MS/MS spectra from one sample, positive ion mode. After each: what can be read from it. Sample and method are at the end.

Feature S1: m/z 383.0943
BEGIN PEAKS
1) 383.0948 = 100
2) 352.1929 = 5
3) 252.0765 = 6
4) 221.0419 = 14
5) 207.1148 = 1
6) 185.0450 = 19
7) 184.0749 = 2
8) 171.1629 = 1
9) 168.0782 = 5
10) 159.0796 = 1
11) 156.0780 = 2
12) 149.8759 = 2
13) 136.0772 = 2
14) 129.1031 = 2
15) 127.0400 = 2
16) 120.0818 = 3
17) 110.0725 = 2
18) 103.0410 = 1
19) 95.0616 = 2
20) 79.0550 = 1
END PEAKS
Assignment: Neutral losses: C6H10O5 to 221.0419. Small ions: 79.0550 C6H7+. Retention 55 s.

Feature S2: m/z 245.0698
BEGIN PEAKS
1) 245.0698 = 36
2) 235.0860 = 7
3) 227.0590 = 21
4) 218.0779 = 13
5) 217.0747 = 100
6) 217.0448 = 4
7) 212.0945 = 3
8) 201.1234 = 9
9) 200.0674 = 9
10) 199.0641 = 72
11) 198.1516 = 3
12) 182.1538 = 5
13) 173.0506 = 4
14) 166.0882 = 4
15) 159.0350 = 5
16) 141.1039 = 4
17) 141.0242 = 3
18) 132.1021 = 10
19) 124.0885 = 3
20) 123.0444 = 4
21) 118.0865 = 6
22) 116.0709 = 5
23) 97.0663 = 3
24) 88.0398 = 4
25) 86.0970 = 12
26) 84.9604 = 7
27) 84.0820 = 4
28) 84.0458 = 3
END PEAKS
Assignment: Likely metal adduct ion. Retention 55 s.

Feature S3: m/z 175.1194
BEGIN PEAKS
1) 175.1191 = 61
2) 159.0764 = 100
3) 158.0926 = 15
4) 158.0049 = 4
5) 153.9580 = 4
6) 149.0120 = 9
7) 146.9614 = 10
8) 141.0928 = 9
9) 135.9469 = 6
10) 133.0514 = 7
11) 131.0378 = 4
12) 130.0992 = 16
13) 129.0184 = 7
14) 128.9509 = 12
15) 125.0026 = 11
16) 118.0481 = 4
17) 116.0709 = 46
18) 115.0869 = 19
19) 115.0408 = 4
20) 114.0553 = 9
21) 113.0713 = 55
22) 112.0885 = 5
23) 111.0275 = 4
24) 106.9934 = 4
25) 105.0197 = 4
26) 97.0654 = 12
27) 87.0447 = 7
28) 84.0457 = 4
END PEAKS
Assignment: Ion formula C6H15N4O2+; adduct and structure open. Retention 56 s.

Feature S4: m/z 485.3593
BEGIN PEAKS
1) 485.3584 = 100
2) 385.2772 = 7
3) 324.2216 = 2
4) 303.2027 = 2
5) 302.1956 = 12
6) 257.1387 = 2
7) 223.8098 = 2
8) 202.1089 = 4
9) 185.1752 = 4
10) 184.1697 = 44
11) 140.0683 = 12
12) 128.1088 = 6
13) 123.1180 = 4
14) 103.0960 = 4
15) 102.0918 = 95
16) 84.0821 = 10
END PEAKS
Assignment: [M+H]+ of C26H48N2O6; best candidate, uncertain: CC1(C)CC(OC(=O)CCC(=O)OC2CC(C)(C)N(CCO)C(C)(C)C2)CC(C)(C)N1CCO. This scan alone may not settle the call. Retention 56 s.
Assigned peaks: 485.3584: C26H49N2O6+ precursor | 302.1956: C15H28NO5+ | 184.1697: C11H22NO+ | 102.0918: C5H12NO+
Ranked candidates for C26H48N2O6 [M+H]+: CC1(C)CC(OC(=O)CCC(=O)OC2CC(C)(C)N(CCO)C(C)(C)C2)CC(C)(C)N1CCO: 0.57 | CCON1C(C)(C)CC(OC(=O)CCC(=O)OC2CC(C)(C)N(OCC)C(C)(C)C2)CC1(C)C: 0.03 | other: 0.40

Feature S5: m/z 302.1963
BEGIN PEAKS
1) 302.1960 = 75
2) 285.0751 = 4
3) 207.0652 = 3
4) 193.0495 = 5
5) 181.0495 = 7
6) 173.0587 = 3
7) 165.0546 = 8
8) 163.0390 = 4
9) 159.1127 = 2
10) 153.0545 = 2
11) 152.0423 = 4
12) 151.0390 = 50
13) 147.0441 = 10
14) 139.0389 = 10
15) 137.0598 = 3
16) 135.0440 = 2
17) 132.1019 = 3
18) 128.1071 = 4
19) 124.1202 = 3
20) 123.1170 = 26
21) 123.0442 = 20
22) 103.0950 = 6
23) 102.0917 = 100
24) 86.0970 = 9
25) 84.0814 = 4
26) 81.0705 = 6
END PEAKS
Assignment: [M+H]+ of C15H27NO5, probably CC1(C)CC(OC(=O)CCC(=O)O)CC(C)(C)N1CCO. Retention 56 s.
Assigned peaks: 302.1960: C15H28NO5+ precursor | 165.0546: C9H9O3+ | 163.0390: C9H7O3+ | 151.0390: C8H7O3+ | 147.0441: C9H7O2+ | 139.0389: C7H7O3+ | 123.1170: C9H15+ | 123.0442: C7H7O2+ | 102.0917: C5H12NO+ | 86.0970: C5H12N+ | 81.0705: C6H9+
Ranked candidates for C15H27NO5 [M+H]+: CC1(C)CC(OC(=O)CCC(=O)O)CC(C)(C)N1CCO: 0.70 | other: 0.30

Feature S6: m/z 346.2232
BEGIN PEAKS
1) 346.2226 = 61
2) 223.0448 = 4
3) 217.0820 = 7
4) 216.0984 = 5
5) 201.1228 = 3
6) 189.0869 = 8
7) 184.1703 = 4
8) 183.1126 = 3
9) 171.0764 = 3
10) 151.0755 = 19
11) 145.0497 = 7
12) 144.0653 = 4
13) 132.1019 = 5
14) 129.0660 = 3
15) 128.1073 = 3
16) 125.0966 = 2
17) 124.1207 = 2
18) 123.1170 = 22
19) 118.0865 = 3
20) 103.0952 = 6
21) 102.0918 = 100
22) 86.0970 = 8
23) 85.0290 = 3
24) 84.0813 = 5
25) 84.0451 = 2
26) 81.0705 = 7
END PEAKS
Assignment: C17H32NO6+; most likely C17H31NO6 as [M+H]+. No structure assigned. This scan alone may not settle the call. Retention 57 s.
Assigned peaks: 346.2226: C17H32NO6+ precursor | 151.0755: C9H11O2+ | 145.0497: C6H9O4+ | 144.0653: C6H10NO3+ | 132.1019: C6H14NO2+ | 123.1170: C9H15+ | 102.0918: C5H12NO+ | 86.0970: C5H12N+ | 84.0813: C5H10N+ | 81.0705: C6H9+
Ranked candidates for C17H31NO6 [M+H]+: CC1(C)CC(OC(=O)CCC(=O)OCCO)CC(C)(C)N1CCO (in silico): 0.13 | CC1(C)CC(OCCOC(=O)CCC(=O)O)CC(C)(C)N1CCO (in silico): 0.04 | other: 0.83

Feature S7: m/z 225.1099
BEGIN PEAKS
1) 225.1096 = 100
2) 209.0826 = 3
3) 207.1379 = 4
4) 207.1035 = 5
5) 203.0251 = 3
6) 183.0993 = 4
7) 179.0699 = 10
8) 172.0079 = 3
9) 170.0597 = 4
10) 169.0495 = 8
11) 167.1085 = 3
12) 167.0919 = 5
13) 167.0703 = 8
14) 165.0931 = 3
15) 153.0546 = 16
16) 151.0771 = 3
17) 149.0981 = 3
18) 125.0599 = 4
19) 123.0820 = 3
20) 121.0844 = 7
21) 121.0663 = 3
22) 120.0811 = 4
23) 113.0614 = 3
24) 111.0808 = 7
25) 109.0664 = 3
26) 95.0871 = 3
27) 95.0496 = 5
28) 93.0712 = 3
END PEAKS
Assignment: Neutral losses: C2H2O to 183.0993. Small ions: 153.0546 C8H9O3+, 120.0811 C8H10N+, 111.0808 C7H11O+. Commonly read as 120.0811 (phenylalanine immonium), though other structures fit. Retention 57 s.

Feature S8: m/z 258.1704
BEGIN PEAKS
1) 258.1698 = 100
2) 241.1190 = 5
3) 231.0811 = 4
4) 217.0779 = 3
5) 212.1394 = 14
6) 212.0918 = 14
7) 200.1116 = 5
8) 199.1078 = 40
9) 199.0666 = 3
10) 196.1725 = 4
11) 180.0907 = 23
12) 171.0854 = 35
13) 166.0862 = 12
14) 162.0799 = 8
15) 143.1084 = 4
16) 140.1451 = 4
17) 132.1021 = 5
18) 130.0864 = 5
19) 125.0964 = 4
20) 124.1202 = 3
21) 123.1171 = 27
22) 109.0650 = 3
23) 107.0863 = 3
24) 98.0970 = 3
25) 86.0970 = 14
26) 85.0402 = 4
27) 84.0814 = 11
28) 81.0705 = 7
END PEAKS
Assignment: Tentative composition C13H24NO4+. This scan alone may not settle the call. Retention 59 s.

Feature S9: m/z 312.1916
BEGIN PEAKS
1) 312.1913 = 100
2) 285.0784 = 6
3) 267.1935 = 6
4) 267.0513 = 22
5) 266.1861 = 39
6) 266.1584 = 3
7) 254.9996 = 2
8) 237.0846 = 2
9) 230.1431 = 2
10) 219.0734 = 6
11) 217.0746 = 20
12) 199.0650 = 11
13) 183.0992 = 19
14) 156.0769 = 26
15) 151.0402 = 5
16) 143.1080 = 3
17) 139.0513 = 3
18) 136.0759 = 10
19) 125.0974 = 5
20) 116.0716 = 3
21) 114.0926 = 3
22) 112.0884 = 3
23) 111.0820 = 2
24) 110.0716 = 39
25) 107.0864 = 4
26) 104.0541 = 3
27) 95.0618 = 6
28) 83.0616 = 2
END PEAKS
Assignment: C15H26N3O4+; most likely C15H25N3O4 as [M+H]+. No structure assigned. Retention 60 s.
Assigned peaks: 312.1913: C15H26N3O4+ precursor | 267.1935: C14H25N3O2+• | 266.1861: C14H24N3O2+ | 156.0769: C6H10N3O2+ | 136.0759: C8H10NO+ | 116.0716: C5H10NO2+ | 110.0716: C5H8N3+ | 107.0864: C8H11+

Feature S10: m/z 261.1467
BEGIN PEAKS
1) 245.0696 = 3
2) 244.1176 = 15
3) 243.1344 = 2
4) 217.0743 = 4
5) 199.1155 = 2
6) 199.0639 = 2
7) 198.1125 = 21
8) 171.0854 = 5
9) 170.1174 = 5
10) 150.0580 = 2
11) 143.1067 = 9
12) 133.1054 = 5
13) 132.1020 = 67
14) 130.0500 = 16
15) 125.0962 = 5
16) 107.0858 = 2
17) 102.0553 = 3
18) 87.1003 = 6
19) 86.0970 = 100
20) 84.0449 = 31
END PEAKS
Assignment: [M+H]+ of C11H20N2O5; a weak lead is gamma-Glutamylleucine, CC(C)CC(NC(=O)CCC(N)C(=O)O)C(=O)O or something close to it. Retention 61 s.
Assigned peaks: 244.1176: C11H18NO5+ | 198.1125: C10H16NO3+ | 170.1174: C9H16NO2+ | 143.1067: C8H15O2+ | 132.1020: C6H14NO2+ | 130.0500: C5H8NO3+ | 86.0970: C5H12N+ | 84.0449: C4H6NO+
Ranked candidates for C11H20N2O5 [M+H]+: gamma-Glutamylleucine, CC(C)CC(NC(=O)CCC(N)C(=O)O)C(=O)O: 0.37 | gamma-Glu-Ile, CCC(C)C(NC(=O)CCC(N)C(=O)O)C(=O)O: 0.11 | 2-[[(4S)-4-amino-4-carboxybutanoyl]amino]hexanoic acid, CCCCC(NC(=O)CCC(N)C(=O)O)C(=O)O: 0.03 | other: 0.49

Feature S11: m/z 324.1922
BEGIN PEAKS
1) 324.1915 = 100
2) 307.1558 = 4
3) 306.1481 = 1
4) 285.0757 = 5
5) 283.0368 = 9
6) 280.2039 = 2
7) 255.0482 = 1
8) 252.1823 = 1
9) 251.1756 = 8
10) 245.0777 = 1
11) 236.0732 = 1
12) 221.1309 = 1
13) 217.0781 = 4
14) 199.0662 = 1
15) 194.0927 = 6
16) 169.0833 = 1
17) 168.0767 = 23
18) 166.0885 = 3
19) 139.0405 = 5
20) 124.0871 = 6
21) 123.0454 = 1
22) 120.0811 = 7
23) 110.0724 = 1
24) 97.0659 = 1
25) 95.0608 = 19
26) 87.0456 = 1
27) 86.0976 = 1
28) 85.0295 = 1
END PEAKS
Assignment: Tentative composition C16H26N3O4+. This spectrum alone may not be enough to confirm it. Retention 61 s.
Assigned peaks: 324.1915: C16H26N3O4+ precursor | 251.1756: C14H23N2O2+ | 194.0927: C9H12N3O2+ | 168.0767: C7H10N3O2+ | 124.0871: C6H10N3+ | 120.0811: C8H10N+ | 95.0608: C5H7N2+

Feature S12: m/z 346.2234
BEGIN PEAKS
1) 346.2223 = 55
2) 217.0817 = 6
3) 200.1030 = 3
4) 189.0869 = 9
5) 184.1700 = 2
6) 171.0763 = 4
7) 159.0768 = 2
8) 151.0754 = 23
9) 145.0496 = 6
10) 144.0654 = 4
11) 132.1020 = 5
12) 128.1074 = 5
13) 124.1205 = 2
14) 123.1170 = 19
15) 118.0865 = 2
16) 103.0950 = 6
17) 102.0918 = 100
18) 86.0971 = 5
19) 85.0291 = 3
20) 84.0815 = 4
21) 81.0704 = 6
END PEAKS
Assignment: Tentative composition C17H32NO6+. This spectrum alone may not be enough to confirm it. Retention 62 s.
Assigned peaks: 346.2223: C17H32NO6+ precursor | 151.0754: C9H11O2+ | 145.0496: C6H9O4+ | 132.1020: C6H14NO2+ | 128.1074: C7H14NO+ | 123.1170: C9H15+ | 102.0918: C5H12NO+ | 86.0971: C5H12N+ | 84.0815: C5H10N+ | 81.0704: C6H9+

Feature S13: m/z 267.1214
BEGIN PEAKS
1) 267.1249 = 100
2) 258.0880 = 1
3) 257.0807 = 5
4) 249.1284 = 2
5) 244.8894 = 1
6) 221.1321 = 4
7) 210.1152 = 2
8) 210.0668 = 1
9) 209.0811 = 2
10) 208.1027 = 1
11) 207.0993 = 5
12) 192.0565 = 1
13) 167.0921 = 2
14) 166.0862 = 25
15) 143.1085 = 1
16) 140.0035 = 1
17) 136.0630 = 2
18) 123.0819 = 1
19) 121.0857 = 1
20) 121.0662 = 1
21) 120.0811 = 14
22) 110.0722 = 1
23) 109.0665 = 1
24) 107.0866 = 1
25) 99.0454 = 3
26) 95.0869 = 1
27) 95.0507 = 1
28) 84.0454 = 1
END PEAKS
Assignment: Neutral losses: C2H4O2 to 207.0993. Small ions: 120.0811 C8H10N+. Commonly read as 120.0811 (phenylalanine immonium), though other structures fit. Retention 63 s.

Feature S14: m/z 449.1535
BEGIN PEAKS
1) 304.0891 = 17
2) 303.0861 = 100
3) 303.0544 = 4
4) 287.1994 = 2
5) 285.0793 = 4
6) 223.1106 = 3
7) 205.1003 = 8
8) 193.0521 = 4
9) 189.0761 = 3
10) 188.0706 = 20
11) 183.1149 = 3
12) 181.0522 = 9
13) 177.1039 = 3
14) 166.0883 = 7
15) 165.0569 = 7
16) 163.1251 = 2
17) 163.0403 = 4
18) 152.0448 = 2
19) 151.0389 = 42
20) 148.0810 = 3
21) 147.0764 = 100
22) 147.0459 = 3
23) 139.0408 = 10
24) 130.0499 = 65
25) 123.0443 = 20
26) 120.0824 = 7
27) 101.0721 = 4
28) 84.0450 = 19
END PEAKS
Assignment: C21H25N2O9+; most likely C21H24N2O9 as [M+H]+. No structure assigned. Retention 64 s.
Assigned peaks: 303.0861: C16H15O6+ | 205.1003: C16H13+ | 188.0706: C11H10NO2+ | 151.0389: C8H7O3+ | 147.0764: C5H11N2O3+ | 130.0499: C5H8NO3+ | 123.0443: C7H7O2+ | 84.0450: C4H6NO+
Ranked candidates for C21H24N2O9 [M+H]+: NC(=O)CCC(NCc1c(O)cc(O)c2c1OC(c1ccc(O)c(O)c1)C(O)C2)C(=O)O (in silico): 0.15 | other: 0.85

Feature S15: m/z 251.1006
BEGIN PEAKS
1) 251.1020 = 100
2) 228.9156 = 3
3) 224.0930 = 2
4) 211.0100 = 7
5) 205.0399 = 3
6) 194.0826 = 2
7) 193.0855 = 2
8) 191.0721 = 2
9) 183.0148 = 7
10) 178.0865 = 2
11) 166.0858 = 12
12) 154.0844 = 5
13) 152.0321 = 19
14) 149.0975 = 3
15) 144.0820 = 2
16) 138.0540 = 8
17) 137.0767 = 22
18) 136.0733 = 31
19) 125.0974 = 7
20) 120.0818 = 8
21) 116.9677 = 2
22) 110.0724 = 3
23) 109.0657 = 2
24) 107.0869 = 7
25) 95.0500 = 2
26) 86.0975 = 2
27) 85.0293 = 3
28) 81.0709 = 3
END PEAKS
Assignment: Unknown. Retention 64 s.

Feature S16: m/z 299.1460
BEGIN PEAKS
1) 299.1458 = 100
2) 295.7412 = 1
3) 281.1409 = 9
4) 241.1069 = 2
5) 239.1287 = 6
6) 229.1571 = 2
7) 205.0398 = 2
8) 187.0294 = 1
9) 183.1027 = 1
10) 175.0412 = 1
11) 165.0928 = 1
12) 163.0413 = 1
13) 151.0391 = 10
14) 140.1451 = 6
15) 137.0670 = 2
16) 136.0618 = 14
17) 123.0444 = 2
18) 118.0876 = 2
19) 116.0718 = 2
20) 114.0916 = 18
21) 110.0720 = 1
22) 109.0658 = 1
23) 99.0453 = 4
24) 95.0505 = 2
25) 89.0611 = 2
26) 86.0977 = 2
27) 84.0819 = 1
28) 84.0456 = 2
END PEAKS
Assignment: Small ions: 136.0618 C5H6N5+. Commonly read as 136.0618 (protonated adenine), though other structures fit. Retention 66 s.

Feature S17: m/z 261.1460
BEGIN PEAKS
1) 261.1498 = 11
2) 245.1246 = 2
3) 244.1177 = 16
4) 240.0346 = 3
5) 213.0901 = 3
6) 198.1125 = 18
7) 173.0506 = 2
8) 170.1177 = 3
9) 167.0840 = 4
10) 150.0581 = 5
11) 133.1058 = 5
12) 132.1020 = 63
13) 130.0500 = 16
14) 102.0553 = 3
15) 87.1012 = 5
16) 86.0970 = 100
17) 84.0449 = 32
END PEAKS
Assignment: [M+H]+ of C11H20N2O5; a weak lead is gamma-Glutamylleucine, CC(C)CC(NC(=O)CCC(N)C(=O)O)C(=O)O or something close to it. Retention 67 s.
Assigned peaks: 244.1177: C11H18NO5+ | 198.1125: C10H16NO3+ | 132.1020: C6H14NO2+ | 130.0500: C5H8NO3+ | 86.0970: C5H12N+ | 84.0449: C4H6NO+
Ranked candidates for C11H20N2O5 [M+H]+: gamma-Glutamylleucine, CC(C)CC(NC(=O)CCC(N)C(=O)O)C(=O)O: 0.38 | gamma-Glu-Ile, CCC(C)C(NC(=O)CCC(N)C(=O)O)C(=O)O: 0.11 | 2-[[(4S)-4-amino-4-carboxybutanoyl]amino]hexanoic acid, CCCCC(NC(=O)CCC(N)C(=O)O)C(=O)O: 0.03 | other: 0.48

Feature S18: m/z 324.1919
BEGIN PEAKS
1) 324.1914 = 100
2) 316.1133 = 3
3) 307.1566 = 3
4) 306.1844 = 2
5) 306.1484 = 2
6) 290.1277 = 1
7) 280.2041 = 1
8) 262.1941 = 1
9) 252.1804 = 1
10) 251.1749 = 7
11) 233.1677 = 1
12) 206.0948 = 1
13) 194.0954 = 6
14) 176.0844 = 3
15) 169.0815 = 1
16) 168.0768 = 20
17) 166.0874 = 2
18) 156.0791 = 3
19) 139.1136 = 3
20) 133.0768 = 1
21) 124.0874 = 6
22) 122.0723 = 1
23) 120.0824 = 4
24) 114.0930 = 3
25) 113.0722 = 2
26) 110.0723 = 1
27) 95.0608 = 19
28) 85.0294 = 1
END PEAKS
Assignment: Tentative composition C16H26N3O4+. Retention 67 s.
Assigned peaks: 324.1914: C16H26N3O4+ precursor | 251.1749: C14H23N2O2+ | 168.0768: C7H10N3O2+ | 133.0768: C8H9N2+ | 124.0874: C6H10N3+ | 122.0723: C6H8N3+ | 95.0608: C5H7N2+ | 85.0294: C4H5O2+
Ranked candidates for C16H25N3O4 [M+H]+: CC(C)(C)OC(=O)N1CCc2c(ncn2C(=O)OC(C)(C)C)C1: 0.15 | CC(C)(C)OC(=O)N1CCCc2ncn(C(=O)OC(C)(C)C)c21: 0.09 | CC(C)(C)OC(=O)N1CCc2ncn(C(=O)OC(C)(C)C)c2C1: 0.04 | other: 0.72

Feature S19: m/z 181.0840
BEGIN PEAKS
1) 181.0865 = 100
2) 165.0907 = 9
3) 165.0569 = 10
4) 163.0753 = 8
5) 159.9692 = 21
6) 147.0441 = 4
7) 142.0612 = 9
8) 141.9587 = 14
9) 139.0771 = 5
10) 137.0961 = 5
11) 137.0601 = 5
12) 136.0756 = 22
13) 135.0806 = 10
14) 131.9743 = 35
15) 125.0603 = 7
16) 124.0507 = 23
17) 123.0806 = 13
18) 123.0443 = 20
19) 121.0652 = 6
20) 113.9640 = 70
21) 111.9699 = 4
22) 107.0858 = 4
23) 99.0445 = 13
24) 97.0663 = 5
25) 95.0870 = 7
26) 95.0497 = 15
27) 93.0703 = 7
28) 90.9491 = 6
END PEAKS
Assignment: Small ions: 142.0612 C5H8N3O2+, 137.0961 C9H13O+, 137.0601 C8H9O2+, 136.0756 C8H10NO+, 125.0603 C7H9O2+, 124.0507 C5H6N3O+, 123.0443 C7H7O2+, 99.0445 C5H7O2+. Commonly read as 136.0756 (tyrosine immonium), though other structures fit. Retention 68 s.

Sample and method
Organism or sample type: Homo sapiens
Acquired on: Q Exactive
Preparation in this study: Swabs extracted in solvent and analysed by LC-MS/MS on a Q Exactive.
Material: skin swab
Data set: MS Group 3 through 3
Repository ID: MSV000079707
